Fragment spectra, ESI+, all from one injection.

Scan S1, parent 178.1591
88.022|1
91.055|8 "C7H7+ (C5H13N lost)"
94.066|1 "C6H8N+ (C6H12 lost)"
105.070|1 "C8H9+ (C4H11N lost)"
119.049|8
119.086|1 "C9H11+ (C3H9N lost)"
120.081|1 "C8H10N+ (C4H10 lost)"
133.101|8 "C10H13+ (C2H7N lost)"
136.112|1 "C9H14N+ (C3H6 lost)"
148.112|1 "C10H14N+ (C2H6 lost)"
149.023|2
150.027|8
150.091|1
162.128|10 "C11H16N+ (CH4 lost)"
176.143|5
178.159|100 "C12H20N+ precursor"
Annotation: [M+H]+ of C12H19N; best candidate, uncertain: 2,6-Diisopropylaniline, CC(C)c1cccc(C(C)C)c1N. A better scan would help confirm this. Retention 9.0 min.
Chance of each structure for C12H19N [M+H]+: 2,6-Diisopropylaniline, CC(C)c1cccc(C(C)C)c1N: 55%; something else: 45%

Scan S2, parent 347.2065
81.071|7 "C6H9+"
83.050|7 "C5H7O+"
85.065|7 "C5H9O+"
95.086|6 "C7H11+"
101.060|12 "C5H9O2+"
107.086|7 "C8H11+"
111.044|17 "C6H7O2+"
115.076|100 "C6H11O2+"
121.101|7 "C9H13+"
129.055|15 "C6H9O3+"
145.102|6 "C11H13+"
147.065|10 "C6H11O4+"
159.117|6 "C12H15+"
215.127|17 "C11H19O4+"
220.105|10
294.214|7
298.137|17
329.173|6
Annotation: Ion C17H31O7+, likely [M+H]+ of C17H30O7; structure open. Retention 8.9 min.

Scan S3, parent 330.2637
93.070|8 "C7H9+"
95.086|19 "C7H11+"
107.086|16 "C8H11+"
109.101|42 "C8H13+"
115.076|15 "C6H11O2+"
119.086|9 "C9H11+"
121.101|39 "C9H13+"
129.091|8 "C7H13O2+"
133.101|10 "C10H13+"
135.081|8 "C9H11O+"
135.117|16 "C10H15+"
149.096|9 "C10H13O+"
167.107|12 "C10H15O2+"
181.122|35 "C11H17O2+"
193.122|21
207.138|8
245.190|14 "C17H25O+ (CH11NO3 lost)"
277.216|100 "C18H29O2+ (2 H2O + NH3 lost)"
Annotation: Ion C18H36NO4+, likely [M+NH4]+ of C18H32O4; structure open. Retention 9.2 min.

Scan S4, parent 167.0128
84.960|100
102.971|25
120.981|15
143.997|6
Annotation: Likely inorganic or metal-containing ion. Retention 9.0 min.

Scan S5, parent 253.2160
81.070|15 "C6H9+"
85.065|9 "C5H9O+"
95.086|33 "C7H11+"
105.034|100
107.086|27 "C8H11+"
109.101|34 "C8H13+"
119.086|12 "C9H11+"
121.101|29 "C9H13+"
123.117|16 "C9H15+"
133.101|11 "C10H13+"
135.117|10 "C10H15+"
137.133|9 "C10H17+"
147.117|10
175.148|9 "C13H19+ (C3H10O2 lost)"
177.164|16 "C13H21+ (C3H8O2 lost)"
217.195|10 "C16H25+ (2 H2O lost)"
235.075|77
235.169|9
Annotation: Ion formula C16H29O2+; adduct and structure open. Retention 9.0 min.

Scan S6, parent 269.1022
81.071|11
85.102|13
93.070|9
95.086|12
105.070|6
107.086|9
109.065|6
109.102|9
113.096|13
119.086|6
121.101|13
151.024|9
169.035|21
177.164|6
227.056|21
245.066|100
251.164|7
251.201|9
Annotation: Likely metal adduct ion. Retention 9.1 min.

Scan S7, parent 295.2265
79.055|15 "C6H7+"
81.070|19 "C6H9+"
93.070|19 "C7H9+"
95.050|13 "C6H7O+"
95.086|18 "C7H11+"
97.065|24 "C6H9O+"
99.081|13 "C6H11O+"
107.086|14 "C8H11+"
109.101|14 "C8H13+"
121.101|15 "C9H13+"
123.081|10 "C8H11O+"
133.101|10 "C10H13+"
137.096|12 "C9H13O+"
151.112|20 "C10H15O+"
171.138|14 "C10H19O2+"
172.141|29
277.216|70 "C18H29O2+ (H2O lost)"
295.226|100 "C18H31O3+ precursor"
Annotation: Ion C18H31O3+, likely [M+H]+ of C18H30O3; structure open. Retention 9.0 min.

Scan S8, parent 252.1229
196.060|85 "C9H10NO4+ (C4H8 lost)"
224.092|90 "C11H14NO4+ (C2H4 lost)"
252.123|100 "C13H18NO4+ precursor"
Annotation: Likely CCOC(=O)c1cc(C(=O)OCC)c(C)nc1C (C13H17NO4, [M+H]+). Retention 9.0 min.
Chance of each structure for C13H17NO4 [M+H]+: CCOC(=O)c1cc(C(=O)OCC)c(C)nc1C: 73%; diethyl 2-ethylpyridine-3,5-dicarboxylate, CCOC(=O)c1cnc(CC)c(C(=O)OCC)c1: 8%; something else: 19%

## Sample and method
Source given for the study: environmental samples
Acquired on: Q Exactive
Preparation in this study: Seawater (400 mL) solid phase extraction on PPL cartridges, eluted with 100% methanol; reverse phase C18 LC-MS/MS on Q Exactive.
Sample: depth (m): 11; method: C18 reverse phase, Q Exactive; extract: solid phase extraction (PPL), methanol elution; setting: nearshore; material: seawater dissolved organic matter
Title: DOM samples from Aruba 2019
